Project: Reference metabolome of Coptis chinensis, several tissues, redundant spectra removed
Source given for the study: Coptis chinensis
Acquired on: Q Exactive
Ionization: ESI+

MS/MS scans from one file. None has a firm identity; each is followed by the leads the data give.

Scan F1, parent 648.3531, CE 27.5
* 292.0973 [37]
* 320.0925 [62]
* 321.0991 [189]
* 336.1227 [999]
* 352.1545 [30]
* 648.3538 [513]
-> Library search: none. Ranked ion formulas (unconfirmed): C38H50NO8+, score 0.54. The first would be C38H49NO8 as [M+H]+. Assuming C38H50NO8+: fragment formulas: 336.1227 C20H18NO4+, 320.0925 C19H14NO4+.

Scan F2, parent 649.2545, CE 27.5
* 320.0905 [125] [C16H16O7+•]
* 321.0954 [89]
* 334.1071 [61] [C20H16NO4+]
* 335.1107 [61]
* 336.1184 [55]
* 452.1489 [102] [C28H22NO5+]
* 456.1434 [104] [C27H22NO6+]
* 468.1472 [54] [C31H20N2O3+•]
* 470.1599 [190] [C28H24NO6+]
* 471.1674 [88] [C28H25NO6+•]
* 482.1237 [100] [C28H20NO7+]
* 486.1904 [114] [C29H28NO6+]
* 496.1391 [87] [C29H22NO7+]
* 497.1474 [79] [C29H23NO7+•]
* 512.1692 [84] [C30H26NO7+]
* 619.2068 [55] [C36H31N2O8+ loss of C2H6]
* 633.2228 [79] [C37H33N2O8+ loss of CH4]
* 649.2532 [999] [C38H37N2O8+ precursor]
-> Best ion formula, uncertain: C38H37N2O8+.

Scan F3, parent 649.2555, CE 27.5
* 58.0661 [192] [C3H8N+]
* 319.0844 [152] [C19H13NO4+•]
* 320.0892 [98] [C16H16O7+•]
* 321.0965 [68] [C16H17O7+]
* 334.1071 [330] [C20H16NO4+]
* 335.1108 [122]
* 336.1219 [89] [C20H18NO4+]
* 442.1646 [86] [C27H24NO5+]
* 452.1476 [96] [C25H24O8+•]
* 456.1438 [152] [C27H22NO6+]
* 470.1593 [246] [C28H24NO6+]
* 471.1672 [182] [C28H25NO6+•]
* 482.1271 [116]
* 486.1922 [249] [C29H28NO6+]
* 496.1352 [72]
* 497.1463 [97] [C29H23NO7+•]
* 512.1695 [92] [C30H26NO7+]
* 649.2581 [999] [C38H37N2O8+ precursor]
-> Best ion formula, uncertain: C38H37N2O8+.

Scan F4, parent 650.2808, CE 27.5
* 107.0496 [681] [C7H7O+]
* 123.0440 [80] [C7H7O2+]
* 143.0492 [60] [C10H7O+]
* 145.0649 [76] [C10H9O+]
* 161.0596 [254] [C10H9O2+]
* 255.1016 [569] [C16H15O3+]
* 272.1280 [999] [C16H18NO3+]
-> Best ion formula, uncertain: C32H44NO13+.

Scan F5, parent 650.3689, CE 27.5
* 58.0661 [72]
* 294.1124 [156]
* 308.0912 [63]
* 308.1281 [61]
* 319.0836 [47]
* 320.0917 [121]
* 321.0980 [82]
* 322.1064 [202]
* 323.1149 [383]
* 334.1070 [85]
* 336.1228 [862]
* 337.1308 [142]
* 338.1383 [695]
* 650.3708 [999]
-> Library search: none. Ranked ion formulas (unconfirmed): C38H52NO8+, score 0.55. The first would be C38H51NO8 as [M+H]+. Assuming C38H52NO8+: assigned ions: 338.1383 C20H20NO4+, 336.1228 C20H18NO4+, 334.1070 C20H16NO4+, 322.1064 C19H16NO4+, 321.0980 C16H17O7+, 320.0917 C19H14NO4+, 308.1281 C19H18NO3+, 308.0912 C18H14NO4+, 294.1124 C18H16NO3+, 58.0661 C3H8N+.

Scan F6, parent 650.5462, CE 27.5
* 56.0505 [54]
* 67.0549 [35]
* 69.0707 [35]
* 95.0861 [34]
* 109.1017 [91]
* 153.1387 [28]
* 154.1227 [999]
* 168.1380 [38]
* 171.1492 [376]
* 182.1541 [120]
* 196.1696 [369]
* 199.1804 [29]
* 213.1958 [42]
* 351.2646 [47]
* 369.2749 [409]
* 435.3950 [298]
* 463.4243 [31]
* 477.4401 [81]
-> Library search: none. Ranked ion formulas (unconfirmed): C38H72N3O5+, score 0.12. Fragments with one fitting formula: 171.1492 C9H19N2O+, 154.1227 C9H16NO+, 109.1017 C8H13+.

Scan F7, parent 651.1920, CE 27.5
* 85.0291 [20]
* 111.0443 [23]
* 129.0548 [26]
* 189.0759 [26]
* 285.0757 [51] [C16H13O5+]
* 301.0705 [999] [C16H13O6+]
* 310.1079 [23]
* 321.0989 [20]
* 336.1229 [60]
* 337.1255 [52]
* 463.1234 [79] [C22H23O11+]
* 651.1871 [101] [C30H35O16+ precursor]
-> C30H35O16+; most likely C30H34O16 as [M+H]+. No structure assigned.

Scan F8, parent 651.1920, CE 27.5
* 301.0706 [999] [C16H13O6+]
* 336.1236 [21]
* 463.1243 [62] [C22H23O11+]
* 651.1911 [91] [C30H35O16+ precursor]
-> C30H35O16+; most likely C30H34O16 as [M+H]+. No structure assigned.
